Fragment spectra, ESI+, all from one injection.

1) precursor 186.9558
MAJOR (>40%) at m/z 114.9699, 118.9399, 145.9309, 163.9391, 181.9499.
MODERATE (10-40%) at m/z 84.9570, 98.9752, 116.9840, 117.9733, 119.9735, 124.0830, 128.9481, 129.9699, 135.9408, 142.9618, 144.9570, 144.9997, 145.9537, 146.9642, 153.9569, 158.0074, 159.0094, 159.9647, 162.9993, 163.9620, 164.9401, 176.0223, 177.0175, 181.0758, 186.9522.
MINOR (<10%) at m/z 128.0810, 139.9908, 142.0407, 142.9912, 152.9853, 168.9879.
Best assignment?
Reads as inorganic or metal-containing ion. Eluted at 14.8 min.

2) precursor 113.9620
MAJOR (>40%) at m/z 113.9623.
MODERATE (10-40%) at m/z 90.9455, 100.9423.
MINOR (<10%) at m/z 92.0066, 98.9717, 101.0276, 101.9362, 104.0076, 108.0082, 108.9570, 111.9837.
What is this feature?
Reads as inorganic or metal-containing ion. A better scan would help confirm this. Eluted at 14.9 min.

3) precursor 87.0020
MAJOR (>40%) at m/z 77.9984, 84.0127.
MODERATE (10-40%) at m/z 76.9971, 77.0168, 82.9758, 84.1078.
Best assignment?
Reads as inorganic or metal-containing ion. A better scan would help confirm this. Eluted at 14.9 min.

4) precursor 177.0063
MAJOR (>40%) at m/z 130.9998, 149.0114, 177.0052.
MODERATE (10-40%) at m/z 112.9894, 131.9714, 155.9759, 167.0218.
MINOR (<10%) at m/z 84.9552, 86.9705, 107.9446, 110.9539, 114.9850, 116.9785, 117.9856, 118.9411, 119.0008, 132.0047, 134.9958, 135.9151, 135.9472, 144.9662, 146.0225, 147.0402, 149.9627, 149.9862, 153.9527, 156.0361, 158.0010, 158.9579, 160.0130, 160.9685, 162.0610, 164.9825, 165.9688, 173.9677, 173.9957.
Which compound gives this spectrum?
Reads as metal adduct ion. A better scan would help confirm this. Eluted at 14.9 min.

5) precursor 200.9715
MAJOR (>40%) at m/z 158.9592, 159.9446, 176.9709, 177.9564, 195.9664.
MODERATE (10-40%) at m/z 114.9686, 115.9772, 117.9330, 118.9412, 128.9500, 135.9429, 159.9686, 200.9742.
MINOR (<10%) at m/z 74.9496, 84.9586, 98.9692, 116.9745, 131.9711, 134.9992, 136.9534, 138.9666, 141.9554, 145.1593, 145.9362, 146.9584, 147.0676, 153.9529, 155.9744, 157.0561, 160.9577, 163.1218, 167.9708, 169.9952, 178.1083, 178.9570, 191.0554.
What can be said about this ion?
Reads as inorganic or metal-containing ion. Eluted at 14.8 min.

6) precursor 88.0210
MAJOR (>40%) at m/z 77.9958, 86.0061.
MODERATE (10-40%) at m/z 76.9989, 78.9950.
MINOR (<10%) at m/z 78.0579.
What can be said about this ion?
Composition C3H6NS+; not identified further. A better scan would help confirm this. Eluted at 14.8 min.

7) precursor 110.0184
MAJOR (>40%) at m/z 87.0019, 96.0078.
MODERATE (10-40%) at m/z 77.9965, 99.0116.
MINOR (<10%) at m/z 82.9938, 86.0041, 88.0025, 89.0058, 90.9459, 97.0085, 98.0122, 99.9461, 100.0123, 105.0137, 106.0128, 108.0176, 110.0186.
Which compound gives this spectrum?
Probably not a sample metabolite as such: magnesium adduct ion, MgC2H7O2Na+. Eluted at 14.9 min.

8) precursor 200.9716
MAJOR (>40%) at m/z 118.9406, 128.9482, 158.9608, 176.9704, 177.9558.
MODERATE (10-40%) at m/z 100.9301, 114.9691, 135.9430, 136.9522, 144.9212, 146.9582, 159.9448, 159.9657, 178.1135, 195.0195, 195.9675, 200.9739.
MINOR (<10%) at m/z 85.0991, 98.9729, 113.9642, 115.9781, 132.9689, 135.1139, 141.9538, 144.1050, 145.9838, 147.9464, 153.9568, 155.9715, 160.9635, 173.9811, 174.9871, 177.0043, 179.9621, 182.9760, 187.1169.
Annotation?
Reads as inorganic or metal-containing ion. Eluted at 14.9 min.

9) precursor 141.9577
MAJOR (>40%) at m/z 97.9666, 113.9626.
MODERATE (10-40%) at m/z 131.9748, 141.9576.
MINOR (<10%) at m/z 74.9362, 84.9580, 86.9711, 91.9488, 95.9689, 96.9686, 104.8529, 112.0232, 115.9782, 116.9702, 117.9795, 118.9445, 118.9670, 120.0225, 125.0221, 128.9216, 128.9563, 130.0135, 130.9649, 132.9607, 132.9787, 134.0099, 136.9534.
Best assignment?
Reads as inorganic or metal-containing ion. Eluted at 14.9 min.

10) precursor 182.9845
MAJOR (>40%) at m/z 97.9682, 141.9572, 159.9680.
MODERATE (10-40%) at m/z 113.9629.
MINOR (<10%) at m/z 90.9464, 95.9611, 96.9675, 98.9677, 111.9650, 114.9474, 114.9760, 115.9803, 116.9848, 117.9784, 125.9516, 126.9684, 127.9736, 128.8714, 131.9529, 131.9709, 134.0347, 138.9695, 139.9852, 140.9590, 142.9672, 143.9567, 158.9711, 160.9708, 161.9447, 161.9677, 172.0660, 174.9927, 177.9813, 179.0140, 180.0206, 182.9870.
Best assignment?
Reads as inorganic or metal-containing ion. Eluted at 14.8 min.

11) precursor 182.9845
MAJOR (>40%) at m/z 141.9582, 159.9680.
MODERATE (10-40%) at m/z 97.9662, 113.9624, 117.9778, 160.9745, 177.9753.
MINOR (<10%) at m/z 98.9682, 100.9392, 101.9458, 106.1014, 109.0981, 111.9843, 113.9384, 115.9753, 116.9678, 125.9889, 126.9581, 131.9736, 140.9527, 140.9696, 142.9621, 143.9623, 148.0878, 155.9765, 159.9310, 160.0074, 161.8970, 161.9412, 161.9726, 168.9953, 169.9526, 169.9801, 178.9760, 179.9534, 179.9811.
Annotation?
Reads as inorganic or metal-containing ion. Eluted at 14.8 min.

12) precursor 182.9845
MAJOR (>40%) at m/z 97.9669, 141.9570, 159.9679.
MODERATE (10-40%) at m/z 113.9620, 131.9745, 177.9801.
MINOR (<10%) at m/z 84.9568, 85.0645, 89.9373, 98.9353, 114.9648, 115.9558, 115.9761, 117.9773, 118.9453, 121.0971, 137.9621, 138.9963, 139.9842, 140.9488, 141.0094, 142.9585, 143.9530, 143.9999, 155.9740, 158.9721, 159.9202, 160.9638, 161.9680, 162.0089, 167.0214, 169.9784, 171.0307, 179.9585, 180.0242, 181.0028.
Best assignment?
Reads as inorganic or metal-containing ion. Eluted at 14.9 min.

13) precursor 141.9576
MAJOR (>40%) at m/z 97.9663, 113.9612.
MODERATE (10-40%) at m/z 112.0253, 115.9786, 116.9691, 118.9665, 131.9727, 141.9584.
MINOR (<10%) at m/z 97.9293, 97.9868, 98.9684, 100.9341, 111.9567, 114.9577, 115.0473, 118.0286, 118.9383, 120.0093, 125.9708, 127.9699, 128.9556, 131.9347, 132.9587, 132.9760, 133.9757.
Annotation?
Reads as inorganic or metal-containing ion. Eluted at 14.9 min.

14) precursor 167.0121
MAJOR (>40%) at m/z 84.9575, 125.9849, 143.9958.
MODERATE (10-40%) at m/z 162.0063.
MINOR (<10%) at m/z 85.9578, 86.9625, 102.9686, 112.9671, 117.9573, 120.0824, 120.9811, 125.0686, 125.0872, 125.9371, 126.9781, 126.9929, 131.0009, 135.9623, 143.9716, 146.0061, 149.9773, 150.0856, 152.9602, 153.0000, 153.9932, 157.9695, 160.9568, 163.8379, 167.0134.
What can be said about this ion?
Reads as inorganic or metal-containing ion. Eluted at 14.8 min.

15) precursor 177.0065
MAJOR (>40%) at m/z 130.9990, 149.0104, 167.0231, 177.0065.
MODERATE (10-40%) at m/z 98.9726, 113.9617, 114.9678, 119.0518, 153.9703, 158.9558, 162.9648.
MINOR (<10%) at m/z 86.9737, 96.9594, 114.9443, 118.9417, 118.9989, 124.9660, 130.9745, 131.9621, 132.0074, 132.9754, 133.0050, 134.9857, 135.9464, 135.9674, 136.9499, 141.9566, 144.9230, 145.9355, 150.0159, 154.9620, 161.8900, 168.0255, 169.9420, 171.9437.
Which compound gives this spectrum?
Reads as inorganic or metal-containing ion. Eluted at 14.8 min.

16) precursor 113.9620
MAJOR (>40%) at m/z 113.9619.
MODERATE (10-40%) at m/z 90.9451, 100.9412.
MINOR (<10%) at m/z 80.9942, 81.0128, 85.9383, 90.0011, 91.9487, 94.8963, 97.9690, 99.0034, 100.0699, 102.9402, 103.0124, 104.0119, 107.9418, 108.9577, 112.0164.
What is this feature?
Reads as inorganic or metal-containing ion. A better scan would help confirm this. Eluted at 14.9 min.

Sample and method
Organism: Mus musculus
Mass spectrometer: maXis
Run details: time: 11 months; material: feces; extract: ethanol-water (9:1); strain: C57Bl/6; treatment: high-fat diet; health: NASH, HCC, no IgA; genotype: Iga knockout; antibiotics: none; method: reverse phase C18, ESI positive, maXis Impact HD
Dataset: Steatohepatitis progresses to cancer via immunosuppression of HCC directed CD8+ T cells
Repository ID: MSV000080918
